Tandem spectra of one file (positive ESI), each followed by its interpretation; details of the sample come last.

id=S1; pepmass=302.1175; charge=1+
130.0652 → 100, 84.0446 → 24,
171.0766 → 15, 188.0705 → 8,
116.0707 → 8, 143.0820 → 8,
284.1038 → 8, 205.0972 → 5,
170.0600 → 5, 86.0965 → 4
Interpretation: Fragments with one fitting formula: 171.0766 C7H11N2O3+, 143.0820 C6H11N2O2+, 130.0652 C9H8N+, 116.0707 C5H10NO2+, 84.0446 C4H6NO+. Tentative formulas, best first: C20H16NO2+ 0.50; C12H20N3O4S+ 0.49. tR 1.8 min.

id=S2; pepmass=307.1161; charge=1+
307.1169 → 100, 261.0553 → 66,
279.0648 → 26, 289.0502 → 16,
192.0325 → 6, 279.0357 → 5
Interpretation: Ion formula C15H16N4NaO2+; adduct and structure open. Another ion of the same compound would help confirm this. Some main peaks are unassigned, so the spectrum may be mixed. tR 1.1 min.

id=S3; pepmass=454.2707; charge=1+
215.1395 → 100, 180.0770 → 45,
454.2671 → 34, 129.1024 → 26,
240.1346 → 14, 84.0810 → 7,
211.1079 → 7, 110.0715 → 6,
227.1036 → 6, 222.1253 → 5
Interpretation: Tentative formulas, best first: C26H36N3O4+ 0.55. If right, neutral C26H35N3O4, [M+H]+. If C26H36N3O4+: fragment formulas: 240.1346 C11H18N3O3+, 227.1036 C10H15N2O4+, 215.1395 C10H19N2O3+, 211.1079 C10H15N2O3+, 180.0770 C8H10N3O2+, 129.1024 C6H13N2O+, 110.0715 C5H8N3+, 84.0810 C5H10N+. tR 0.7 min.

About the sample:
Sample origin: Bacillus subtilis
MS platform: Q Exactive
Preparation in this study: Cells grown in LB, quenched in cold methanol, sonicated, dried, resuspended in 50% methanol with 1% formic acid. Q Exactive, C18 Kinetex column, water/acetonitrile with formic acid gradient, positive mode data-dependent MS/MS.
Dataset: Bacillus-Fungus interaction IV
Keywords: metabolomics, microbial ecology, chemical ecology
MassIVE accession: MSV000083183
